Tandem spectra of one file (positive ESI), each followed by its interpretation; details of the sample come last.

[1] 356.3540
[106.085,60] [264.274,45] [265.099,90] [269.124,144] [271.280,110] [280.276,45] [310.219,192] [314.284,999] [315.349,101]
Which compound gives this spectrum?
Ion formula probably C22H46NO2+. Some main peaks are unassigned, so the spectrum may be mixed. RT 1433 s.

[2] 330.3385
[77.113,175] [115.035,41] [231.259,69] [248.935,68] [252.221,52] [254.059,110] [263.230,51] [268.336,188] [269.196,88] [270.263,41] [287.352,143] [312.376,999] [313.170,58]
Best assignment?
Ion formula probably C20H44NO2+. Some main peaks are unassigned, so the spectrum may be mixed. RT 1428 s.

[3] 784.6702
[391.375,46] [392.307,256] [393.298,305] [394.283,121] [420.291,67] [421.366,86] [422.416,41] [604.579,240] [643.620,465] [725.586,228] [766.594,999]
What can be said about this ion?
Ion formula probably C46H90NO8+. This scan alone may not settle the call. RT 1421 s.

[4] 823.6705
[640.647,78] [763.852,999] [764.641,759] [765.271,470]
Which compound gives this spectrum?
Ion formula C46H93N2NaO6P+; adduct and structure open. This scan alone may not settle the call. Some main peaks are unassigned, so the spectrum may be mixed. RT 1440 s.

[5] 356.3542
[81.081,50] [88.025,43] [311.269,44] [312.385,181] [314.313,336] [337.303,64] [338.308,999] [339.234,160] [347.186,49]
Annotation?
Ion formula C22H46NO2+; adduct and structure open. Some main peaks are unassigned, so the spectrum may be mixed. RT 1443 s.

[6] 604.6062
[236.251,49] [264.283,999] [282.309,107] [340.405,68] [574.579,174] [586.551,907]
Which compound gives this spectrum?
Ion formula C40H78NO2+; adduct and structure open. This scan alone may not settle the call. Some main peaks are unassigned, so the spectrum may be mixed. RT 1426 s.

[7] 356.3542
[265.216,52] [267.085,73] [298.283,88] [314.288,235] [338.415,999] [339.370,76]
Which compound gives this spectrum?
Ion formula C22H46NO2+; adduct and structure open. Some main peaks are unassigned, so the spectrum may be mixed. RT 1426 s.

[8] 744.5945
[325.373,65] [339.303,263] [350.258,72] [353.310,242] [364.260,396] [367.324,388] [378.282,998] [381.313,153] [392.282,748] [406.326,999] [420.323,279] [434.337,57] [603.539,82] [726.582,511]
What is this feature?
Ion formula probably C42H83NO7P+. This scan alone may not settle the call. Estimated probability 0.71. RT 1424 s.
Peak assignments: 353.310: C25H39N+•; 367.324: C23H43O3+; 378.282: C26H36NO+; 392.282: C23H38NO4+; 603.539: C39H71O4+; 726.582: C42H81NO6P+ loss of H2O

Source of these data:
Source: Homo sapiens
MS platform: LTQ Orbitrap Velos
Preparation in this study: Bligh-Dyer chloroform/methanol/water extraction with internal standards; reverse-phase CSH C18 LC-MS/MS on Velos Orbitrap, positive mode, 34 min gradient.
Strain: HEK293T
Time: 48 h
Material: cells
Data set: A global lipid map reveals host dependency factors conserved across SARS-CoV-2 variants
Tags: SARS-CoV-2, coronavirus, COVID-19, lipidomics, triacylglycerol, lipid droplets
